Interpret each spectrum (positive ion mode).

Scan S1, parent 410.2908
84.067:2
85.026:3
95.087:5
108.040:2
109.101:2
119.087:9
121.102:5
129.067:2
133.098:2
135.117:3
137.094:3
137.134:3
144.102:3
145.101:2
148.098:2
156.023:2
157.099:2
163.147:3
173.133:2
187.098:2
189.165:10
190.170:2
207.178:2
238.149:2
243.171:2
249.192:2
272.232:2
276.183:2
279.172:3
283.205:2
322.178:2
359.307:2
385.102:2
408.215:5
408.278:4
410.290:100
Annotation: Best ion formula, uncertain: C23H40NO5+. Eluted at 6.1 min.

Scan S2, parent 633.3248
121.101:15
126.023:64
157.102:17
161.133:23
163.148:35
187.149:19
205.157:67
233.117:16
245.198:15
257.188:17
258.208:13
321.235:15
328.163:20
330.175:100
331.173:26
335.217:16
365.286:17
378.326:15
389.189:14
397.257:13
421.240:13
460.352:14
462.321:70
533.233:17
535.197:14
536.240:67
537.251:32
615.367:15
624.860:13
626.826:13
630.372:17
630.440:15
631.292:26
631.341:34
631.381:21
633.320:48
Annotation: Small ions: 163.148 C12H19+, 161.133 C12H17+, 121.101 C9H13+. Formula: undetermined. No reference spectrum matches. Eluted at 6.0 min.

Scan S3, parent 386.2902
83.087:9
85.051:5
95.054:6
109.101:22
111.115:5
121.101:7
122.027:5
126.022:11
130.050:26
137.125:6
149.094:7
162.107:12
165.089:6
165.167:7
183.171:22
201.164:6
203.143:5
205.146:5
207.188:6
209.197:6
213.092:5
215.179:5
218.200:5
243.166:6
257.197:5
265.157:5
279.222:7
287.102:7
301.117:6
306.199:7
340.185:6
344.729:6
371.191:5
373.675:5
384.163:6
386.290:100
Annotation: Best ion formula, uncertain: C21H40NO5+. Eluted at 5.9 min.

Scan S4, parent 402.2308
81.070:5 <C6H9+>
93.070:3 <C7H9+>
97.095:4
99.082:9
107.087:4
109.099:7
121.101:9 <C9H13+>
126.022:20 <C2H8NO3S+>
130.051:6
131.088:3
155.110:6
160.117:4
167.060:5
167.101:4
189.164:5 <C14H21+>
217.164:5
223.167:6
239.154:3
240.163:3
249.220:5 <C17H29O+>
257.189:5 <C18H25O+>
259.205:6 <C18H27O+>
273.188:3 <C15H29O2S+>
275.195:4
277.217:39 <C18H29O2+>
278.218:9
279.232:15 <C18H31O2+>
280.226:4 <C17H30NO2+>
299.143:3
321.088:4
339.164:4 <C18H27O4S+ (loss of C2H9NO)>
357.171:15 <C18H29O5S+ (loss of C2H7N)>
367.181:3
400.153:5
400.206:4
402.231:100 <C20H36NO5S+ (precursor)>
Annotation: Likely formula C20H35NO5S ([M+H]+, ion C20H36NO5S+). (p = 0.75). Eluted at 6.0 min.

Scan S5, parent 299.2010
95.085:4 <C7H11+>
121.099:2
127.079:1
129.066:2
131.088:1
133.100:2 <C10H13+>
141.071:1
143.084:1
145.102:24 <C11H13+>
146.104:3
147.115:2
156.085:2
157.102:2
161.097:1
163.145:1
165.163:3 <C12H21+>
169.107:1
171.117:3 <C13H15+>
185.130:2
197.134:3
207.171:2
214.096:1
223.142:1
247.007:1
249.102:1
256.167:1
257.152:1 <C17H21O2+ (loss of C3H6)>
258.052:2
272.160:1
279.236:1
280.233:1
284.130:1
285.189:3
297.183:1
297.204:1
299.200:100 <C20H27O2+ (precursor)>
Annotation: Best ion formula, uncertain: C20H27O2+. (p = 0.86). Eluted at 5.9 min.

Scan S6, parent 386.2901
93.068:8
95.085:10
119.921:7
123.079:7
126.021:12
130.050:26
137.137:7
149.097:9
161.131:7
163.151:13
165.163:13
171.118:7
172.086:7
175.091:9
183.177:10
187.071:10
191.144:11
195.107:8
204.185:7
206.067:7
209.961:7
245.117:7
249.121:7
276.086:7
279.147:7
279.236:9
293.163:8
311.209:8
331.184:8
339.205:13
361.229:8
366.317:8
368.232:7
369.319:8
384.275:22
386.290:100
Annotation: Best ion formula, uncertain: C21H40NO5+. Eluted at 6.0 min.

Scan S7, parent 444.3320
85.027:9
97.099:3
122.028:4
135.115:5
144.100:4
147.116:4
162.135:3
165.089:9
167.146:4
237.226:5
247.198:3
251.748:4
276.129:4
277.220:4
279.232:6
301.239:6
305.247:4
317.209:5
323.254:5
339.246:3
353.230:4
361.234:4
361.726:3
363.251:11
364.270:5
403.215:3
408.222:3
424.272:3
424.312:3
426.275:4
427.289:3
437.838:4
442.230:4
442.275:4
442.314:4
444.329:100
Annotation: Small ions: 147.116 C11H15+. Formula: undetermined. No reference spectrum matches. Eluted at 6.0 min.

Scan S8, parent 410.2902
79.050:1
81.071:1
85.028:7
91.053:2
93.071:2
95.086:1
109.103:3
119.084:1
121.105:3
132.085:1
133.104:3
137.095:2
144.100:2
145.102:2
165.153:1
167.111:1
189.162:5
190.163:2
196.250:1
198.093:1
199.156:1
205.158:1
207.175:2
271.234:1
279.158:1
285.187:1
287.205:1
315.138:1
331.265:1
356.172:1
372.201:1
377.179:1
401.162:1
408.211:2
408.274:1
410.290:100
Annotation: Best ion formula, uncertain: C23H40NO5+. Eluted at 6.0 min.

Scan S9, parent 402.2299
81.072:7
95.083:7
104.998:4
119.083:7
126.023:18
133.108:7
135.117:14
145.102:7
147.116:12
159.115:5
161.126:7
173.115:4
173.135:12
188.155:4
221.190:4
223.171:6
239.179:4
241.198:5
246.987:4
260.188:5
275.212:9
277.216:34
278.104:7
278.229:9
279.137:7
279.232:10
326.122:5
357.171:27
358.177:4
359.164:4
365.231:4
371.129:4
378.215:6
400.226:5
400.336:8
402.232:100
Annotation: The ion is C20H36NO5S+. This scan alone may not settle the call. Eluted at 6.0 min.

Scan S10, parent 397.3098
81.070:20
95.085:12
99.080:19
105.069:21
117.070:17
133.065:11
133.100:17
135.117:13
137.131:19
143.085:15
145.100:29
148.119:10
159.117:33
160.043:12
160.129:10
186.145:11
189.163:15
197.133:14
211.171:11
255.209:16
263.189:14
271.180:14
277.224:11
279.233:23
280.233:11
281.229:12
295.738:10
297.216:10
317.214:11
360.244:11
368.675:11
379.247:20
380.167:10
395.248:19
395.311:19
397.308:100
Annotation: Best ion formula, uncertain: C27H41O2+. Eluted at 6.0 min.

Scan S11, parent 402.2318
79.055:10 <C6H7+>
87.056:7
93.068:6
99.042:6
99.081:10 <C6H11O+>
107.088:8
111.081:9 <C7H11O+>
116.075:8
119.088:10 <C6H15S+>
121.100:8
126.019:15 <C5H4NO3+>
131.093:6
135.116:10 <C10H15+>
147.118:9
159.112:10
161.069:8
161.137:17
171.117:6 <C13H15+>
171.142:7
178.130:8
205.184:7
219.180:6
249.217:7
250.178:6
261.227:8
275.205:10 <C15H31O2S+>
276.150:6
277.216:75 <C18H29O2+>
279.233:10 <C18H31O2+>
295.221:6
357.167:17
359.279:9
384.178:6
388.257:7
400.306:12
402.229:100 <C20H36NO5S+ (precursor)>
Annotation: Tentatively the lipid FA 18:3;O amide of taurine (C20H35NO5S, [M+H]+). This scan alone may not settle the call. (p = 0.67). Eluted at 6.0 min.

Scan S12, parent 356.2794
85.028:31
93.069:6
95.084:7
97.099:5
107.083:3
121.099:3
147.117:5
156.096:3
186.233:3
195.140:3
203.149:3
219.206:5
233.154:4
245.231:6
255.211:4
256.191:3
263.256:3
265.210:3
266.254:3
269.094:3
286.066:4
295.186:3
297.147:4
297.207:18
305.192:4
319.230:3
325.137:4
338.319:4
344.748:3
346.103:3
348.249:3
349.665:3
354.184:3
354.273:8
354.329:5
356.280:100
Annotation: The ion is C20H38NO4+. Eluted at 6.1 min.

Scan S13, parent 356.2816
83.086:3 <C6H11+>
85.028:38 <C4H5O2+>
86.030:2
97.101:2
111.079:4 <C7H11O+>
119.056:2
126.023:2
126.128:1
137.098:1
141.058:2
144.099:3
157.064:2 <C11H9O+>
161.113:1
162.038:1
173.118:2
177.161:2
183.025:1
189.170:2
196.125:2
199.113:2
209.094:2
217.057:2
221.035:1
253.098:1
254.256:2
255.140:2
267.225:2
292.188:2
295.192:3
297.203:7
302.155:1
305.191:2
312.292:1
354.236:2
354.272:11
356.279:100 <C20H38NO4+ (precursor)>
Annotation: The ion is C20H38NO4+. This scan alone may not settle the call. (p = 0.96). Eluted at 6.1 min.

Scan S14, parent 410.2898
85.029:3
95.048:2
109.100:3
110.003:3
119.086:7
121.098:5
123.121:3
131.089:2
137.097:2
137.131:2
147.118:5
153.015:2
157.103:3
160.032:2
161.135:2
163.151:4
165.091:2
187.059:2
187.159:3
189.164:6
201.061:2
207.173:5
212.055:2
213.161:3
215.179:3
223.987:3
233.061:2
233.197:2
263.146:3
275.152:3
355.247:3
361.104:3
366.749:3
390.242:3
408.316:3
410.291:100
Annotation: Best ion formula, uncertain: C23H40NO5+. Eluted at 5.9 min.

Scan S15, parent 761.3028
225.102:4
272.145:4 <C8H22N3O7+>
284.121:3
299.140:100 <C17H19N2O3+>
300.142:25
475.169:79
476.173:12
477.190:6
585.268:5
758.428:3
761.297:7 <C39H45N4O12+ (precursor)>
Annotation: Best ion formula, uncertain: C39H45N4O12+. (p = 0.69). Eluted at 6.0 min.
Possible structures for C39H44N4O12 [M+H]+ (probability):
  Bilirubin glucuronide, C=CC1=C(C)C(=Cc2[nH]c(Cc3[nH]c(C=C4NC(=O)C(C)=C4C=C)c(C)c3CCC(=O)O)c(CCC(=O)OC3OC(C(=O)O)C(O)C(O)C3O)c2C)NC1=O (0.30)
  mono(glucosyluronic acid)bilirubin, C=CC1=C(C)C(=Cc2[nH]c(Cc3[nH]c(C=C4NC(=O)C(C)=C4C=C)c(C)c3CCC(=O)OC3OC(C(=O)O)C(O)C(O)C3O)c(CCC(=O)O)c2C)NC1=O (0.12)
  C=CC1=C(C)C(=Cc2[nH]c(Cc3[nH]c(C=C4NC(=O)C(C)=C4C=C)c(C)c3CCC(=O)O)c(CCC(=O)OC3C(O)OC(C(=O)O)C(O)C3O)c2C)NC1=O (0.08)
  other (0.50)

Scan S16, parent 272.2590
79.053:5 <C6H7+>
81.029:5
81.063:4
85.102:4
128.013:5
135.007:4
137.093:4
149.131:4
163.117:7
174.134:5
183.077:6
212.242:7
214.985:5
225.245:4
230.111:6
230.138:5
235.235:5
236.240:7
237.230:3
243.220:7
248.098:4
254.247:100 <C16H32NO+ (loss of H2O)>
255.253:16
256.262:5
261.148:4
270.322:4
272.259:17 <C16H34NO2+ (precursor)>
Annotation: Likely formula C16H33NO2 ([M+H]+, ion C16H34NO2+). This scan alone may not settle the call. (p = 0.77). Eluted at 6.0 min.

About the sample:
Species: Mus musculus
Mass spectrometer: maXis
Preparation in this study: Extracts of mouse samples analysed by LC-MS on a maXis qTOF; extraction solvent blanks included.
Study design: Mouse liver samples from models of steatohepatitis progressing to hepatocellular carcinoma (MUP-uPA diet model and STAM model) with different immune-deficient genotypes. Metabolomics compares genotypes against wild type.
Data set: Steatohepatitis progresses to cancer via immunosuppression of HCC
Tags: HCC, NAFLD, NASH
